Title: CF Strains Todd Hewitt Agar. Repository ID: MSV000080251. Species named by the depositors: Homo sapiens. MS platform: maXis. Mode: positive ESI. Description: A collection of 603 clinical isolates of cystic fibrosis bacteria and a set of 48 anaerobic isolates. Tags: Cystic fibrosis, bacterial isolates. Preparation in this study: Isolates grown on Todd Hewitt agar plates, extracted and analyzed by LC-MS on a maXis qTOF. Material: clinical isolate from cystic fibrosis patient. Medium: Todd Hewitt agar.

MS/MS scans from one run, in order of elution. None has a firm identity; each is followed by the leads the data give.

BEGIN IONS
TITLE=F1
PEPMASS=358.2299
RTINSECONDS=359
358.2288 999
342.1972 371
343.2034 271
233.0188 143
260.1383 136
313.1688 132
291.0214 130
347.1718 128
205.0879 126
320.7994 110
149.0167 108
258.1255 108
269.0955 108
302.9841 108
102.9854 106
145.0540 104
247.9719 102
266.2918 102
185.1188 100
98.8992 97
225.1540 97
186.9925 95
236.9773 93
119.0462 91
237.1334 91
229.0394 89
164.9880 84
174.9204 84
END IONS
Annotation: Best ion formula, uncertain: C24H28N3+.

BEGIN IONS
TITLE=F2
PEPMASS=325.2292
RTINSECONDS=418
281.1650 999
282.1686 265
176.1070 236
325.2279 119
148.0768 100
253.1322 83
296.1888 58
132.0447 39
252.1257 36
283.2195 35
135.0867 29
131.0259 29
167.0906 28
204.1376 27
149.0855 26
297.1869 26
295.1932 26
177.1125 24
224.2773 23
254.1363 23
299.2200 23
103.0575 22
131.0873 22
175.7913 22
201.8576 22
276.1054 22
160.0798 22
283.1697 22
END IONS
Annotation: Best ion formula, uncertain: C21H29N2O+. A better scan would help confirm this.
Assigned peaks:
176.1070 C11H14NO+ (loss of C10H15N)
253.1322 C16H17N2O+ (loss of C5H12)
281.1650 C18H21N2O+ (loss of C3H8)
325.2279 C21H29N2O+ (precursor)

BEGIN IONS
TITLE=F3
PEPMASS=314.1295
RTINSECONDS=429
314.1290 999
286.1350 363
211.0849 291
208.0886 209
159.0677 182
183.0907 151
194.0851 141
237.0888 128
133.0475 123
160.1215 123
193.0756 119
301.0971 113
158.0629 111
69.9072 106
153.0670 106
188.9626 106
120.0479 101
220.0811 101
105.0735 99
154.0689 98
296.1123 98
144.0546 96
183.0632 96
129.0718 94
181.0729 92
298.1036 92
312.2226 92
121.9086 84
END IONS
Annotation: Best ion formula, uncertain: C20H16N3O+.

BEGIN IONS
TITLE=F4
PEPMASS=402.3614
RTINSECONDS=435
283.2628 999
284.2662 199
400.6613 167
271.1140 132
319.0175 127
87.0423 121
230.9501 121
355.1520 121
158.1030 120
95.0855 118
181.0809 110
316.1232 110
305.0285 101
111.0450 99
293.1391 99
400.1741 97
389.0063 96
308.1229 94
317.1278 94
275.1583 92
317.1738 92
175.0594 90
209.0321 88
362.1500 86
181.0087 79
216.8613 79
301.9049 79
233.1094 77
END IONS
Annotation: Best ion formula, uncertain: C23H48NO4+. A better scan would help confirm this. Much of the strong signal is not assigned to this ion.

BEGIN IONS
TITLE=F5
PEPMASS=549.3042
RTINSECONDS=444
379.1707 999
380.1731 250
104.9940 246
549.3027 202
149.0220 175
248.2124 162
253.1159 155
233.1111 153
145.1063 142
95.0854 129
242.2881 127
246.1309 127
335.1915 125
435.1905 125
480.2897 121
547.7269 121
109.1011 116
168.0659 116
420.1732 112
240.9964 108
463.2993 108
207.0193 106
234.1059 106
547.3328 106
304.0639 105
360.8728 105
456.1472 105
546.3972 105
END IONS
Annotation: Mass differences fit C3H2O3 to 463.2993. Fragments with one fitting formula: 109.1011 C8H13+, 95.0854 C7H11+.

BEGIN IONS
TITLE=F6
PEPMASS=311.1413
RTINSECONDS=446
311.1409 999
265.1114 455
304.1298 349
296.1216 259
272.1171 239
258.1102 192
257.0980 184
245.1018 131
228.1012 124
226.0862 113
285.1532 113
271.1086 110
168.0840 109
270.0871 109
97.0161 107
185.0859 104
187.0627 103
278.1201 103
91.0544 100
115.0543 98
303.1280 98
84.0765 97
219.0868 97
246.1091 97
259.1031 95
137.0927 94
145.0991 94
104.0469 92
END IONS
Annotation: Fragments with one fitting formula: 115.0543 C9H7+, 91.0544 C7H7+.

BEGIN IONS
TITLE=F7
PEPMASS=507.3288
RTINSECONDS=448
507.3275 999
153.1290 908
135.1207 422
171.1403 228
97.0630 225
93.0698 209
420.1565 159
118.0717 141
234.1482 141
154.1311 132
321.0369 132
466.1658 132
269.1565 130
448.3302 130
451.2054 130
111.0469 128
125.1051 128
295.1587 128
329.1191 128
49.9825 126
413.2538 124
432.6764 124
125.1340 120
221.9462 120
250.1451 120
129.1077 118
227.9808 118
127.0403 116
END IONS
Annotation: Fragments with one fitting formula: 93.0698 C7H9+.

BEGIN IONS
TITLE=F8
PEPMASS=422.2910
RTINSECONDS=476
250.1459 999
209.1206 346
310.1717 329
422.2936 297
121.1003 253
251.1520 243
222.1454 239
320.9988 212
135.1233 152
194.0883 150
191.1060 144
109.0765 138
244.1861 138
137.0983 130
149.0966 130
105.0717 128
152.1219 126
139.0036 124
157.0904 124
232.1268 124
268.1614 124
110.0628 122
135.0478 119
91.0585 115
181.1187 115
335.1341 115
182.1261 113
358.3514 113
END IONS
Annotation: Best ion formula, uncertain: C24H40NO5+. A better scan would help confirm this.

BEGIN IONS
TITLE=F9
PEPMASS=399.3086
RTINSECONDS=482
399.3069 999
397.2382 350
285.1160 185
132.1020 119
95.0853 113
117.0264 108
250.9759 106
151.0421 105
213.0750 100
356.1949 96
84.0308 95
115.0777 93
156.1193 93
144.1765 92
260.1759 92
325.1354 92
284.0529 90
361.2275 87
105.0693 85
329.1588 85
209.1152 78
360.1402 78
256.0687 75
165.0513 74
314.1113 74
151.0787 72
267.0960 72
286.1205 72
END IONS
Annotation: Fragments with one fitting formula: 105.0693 C8H9+, 95.0853 C7H11+.

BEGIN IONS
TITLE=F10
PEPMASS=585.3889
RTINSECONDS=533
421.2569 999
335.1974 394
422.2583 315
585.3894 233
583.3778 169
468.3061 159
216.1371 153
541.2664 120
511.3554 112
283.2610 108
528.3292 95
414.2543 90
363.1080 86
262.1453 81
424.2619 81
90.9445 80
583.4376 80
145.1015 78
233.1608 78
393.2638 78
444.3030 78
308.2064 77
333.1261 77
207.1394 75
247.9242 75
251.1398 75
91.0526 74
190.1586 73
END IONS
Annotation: Fragments with one fitting formula: 145.1015 C11H13+. Formula candidates: C34H53N2O6+, score 0.09.

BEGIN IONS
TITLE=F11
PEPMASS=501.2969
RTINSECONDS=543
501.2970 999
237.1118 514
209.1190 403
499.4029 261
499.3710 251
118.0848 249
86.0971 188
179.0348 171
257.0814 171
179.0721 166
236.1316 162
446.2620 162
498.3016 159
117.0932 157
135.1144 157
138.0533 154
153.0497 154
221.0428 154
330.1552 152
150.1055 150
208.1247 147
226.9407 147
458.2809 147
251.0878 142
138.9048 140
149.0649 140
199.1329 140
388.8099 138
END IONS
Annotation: Fragments with one fitting formula: 118.0848 C5H12NO2+, 86.0971 C5H12N+.

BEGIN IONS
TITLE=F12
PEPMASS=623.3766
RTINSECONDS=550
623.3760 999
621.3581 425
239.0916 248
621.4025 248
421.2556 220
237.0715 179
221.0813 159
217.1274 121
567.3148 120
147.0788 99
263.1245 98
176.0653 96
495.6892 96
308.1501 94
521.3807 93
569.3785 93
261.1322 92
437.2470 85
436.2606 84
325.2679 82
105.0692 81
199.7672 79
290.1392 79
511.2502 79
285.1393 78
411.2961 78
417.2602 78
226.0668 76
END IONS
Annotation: Mass differences fit C4H8 to 567.3148. Fragments with one fitting formula: 105.0692 C8H9+.

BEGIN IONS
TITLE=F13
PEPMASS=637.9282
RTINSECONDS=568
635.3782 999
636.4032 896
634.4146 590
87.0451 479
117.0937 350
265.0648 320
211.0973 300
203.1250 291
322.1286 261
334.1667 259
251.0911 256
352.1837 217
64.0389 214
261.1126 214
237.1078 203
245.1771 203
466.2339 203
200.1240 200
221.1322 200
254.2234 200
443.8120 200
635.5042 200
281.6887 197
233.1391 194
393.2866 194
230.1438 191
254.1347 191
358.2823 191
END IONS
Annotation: Fragments with one fitting formula: 87.0451 C4H7O2+.

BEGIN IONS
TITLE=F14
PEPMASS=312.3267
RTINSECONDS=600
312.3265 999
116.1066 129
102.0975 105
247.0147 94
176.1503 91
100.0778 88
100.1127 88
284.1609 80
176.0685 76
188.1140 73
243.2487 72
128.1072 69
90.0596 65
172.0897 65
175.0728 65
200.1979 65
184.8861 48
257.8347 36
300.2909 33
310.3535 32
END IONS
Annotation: Best ion formula, uncertain: C20H42NO+. A better scan would help confirm this.

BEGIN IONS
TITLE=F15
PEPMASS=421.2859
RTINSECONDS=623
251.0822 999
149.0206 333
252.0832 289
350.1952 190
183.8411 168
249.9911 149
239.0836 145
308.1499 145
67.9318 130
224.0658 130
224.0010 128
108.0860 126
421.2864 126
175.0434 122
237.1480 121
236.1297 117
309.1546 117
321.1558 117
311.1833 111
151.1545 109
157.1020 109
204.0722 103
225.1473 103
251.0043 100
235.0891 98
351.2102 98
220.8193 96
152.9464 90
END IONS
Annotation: Best ion formula, uncertain: C27H37N2O2+. Much of the strong signal is not assigned to this ion.

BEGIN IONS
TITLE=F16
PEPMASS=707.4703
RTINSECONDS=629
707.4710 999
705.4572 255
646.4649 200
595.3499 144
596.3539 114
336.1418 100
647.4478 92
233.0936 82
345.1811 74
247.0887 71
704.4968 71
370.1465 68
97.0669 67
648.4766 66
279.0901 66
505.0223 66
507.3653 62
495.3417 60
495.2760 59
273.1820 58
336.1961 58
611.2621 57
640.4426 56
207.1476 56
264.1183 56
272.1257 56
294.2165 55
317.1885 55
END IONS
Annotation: Mass differences fit C2H4O2 to 647.4478.

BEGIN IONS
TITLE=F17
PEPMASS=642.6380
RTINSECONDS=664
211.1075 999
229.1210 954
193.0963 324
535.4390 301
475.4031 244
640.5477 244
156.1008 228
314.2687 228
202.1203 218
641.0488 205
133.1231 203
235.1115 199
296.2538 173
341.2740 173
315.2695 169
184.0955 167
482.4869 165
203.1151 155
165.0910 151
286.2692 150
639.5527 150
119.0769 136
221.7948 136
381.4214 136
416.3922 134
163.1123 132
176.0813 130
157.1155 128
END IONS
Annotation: Fragments with one fitting formula: 163.1123 C11H15O+, 133.1231 C7H17O2+.

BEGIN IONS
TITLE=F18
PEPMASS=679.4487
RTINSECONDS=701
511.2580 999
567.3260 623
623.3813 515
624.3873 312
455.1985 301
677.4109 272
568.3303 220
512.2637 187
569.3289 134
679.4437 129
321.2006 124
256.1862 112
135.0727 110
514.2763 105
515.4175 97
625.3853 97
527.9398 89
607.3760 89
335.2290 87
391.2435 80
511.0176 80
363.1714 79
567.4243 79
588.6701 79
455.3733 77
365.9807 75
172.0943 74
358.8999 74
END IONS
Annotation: Best ion formula, uncertain: C42H64O5P+.
Assigned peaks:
455.1985 C26H32O5P+
511.2580 C30H40O5P+ (loss of C12H24)
567.3260 C34H48O5P+ (loss of C8H16)
623.3813 C38H56O5P+ (loss of C4H8)
679.4437 C42H64O5P+ (precursor)

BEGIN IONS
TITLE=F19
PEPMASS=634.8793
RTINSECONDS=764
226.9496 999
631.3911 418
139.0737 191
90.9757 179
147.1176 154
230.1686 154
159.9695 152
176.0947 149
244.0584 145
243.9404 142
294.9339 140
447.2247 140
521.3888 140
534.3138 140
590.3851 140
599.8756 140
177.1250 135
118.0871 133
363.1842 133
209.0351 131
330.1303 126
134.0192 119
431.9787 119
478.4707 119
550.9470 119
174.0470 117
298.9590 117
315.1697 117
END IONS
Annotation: Fragments with one fitting formula: 147.1176 C11H15+, 118.0871 C5H12NO2+.

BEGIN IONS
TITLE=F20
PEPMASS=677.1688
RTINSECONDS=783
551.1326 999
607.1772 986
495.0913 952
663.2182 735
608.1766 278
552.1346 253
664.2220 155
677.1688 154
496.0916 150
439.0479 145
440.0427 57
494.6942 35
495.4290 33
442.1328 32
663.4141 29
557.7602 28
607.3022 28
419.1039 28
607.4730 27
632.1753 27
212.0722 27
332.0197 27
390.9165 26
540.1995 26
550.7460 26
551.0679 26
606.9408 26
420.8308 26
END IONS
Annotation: Best ion formula, uncertain: C29H34NaO17+.
Assigned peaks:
551.1326 C23H28NaO14+ (loss of C6H6O3)
677.1688 C29H34NaO17+ (precursor)
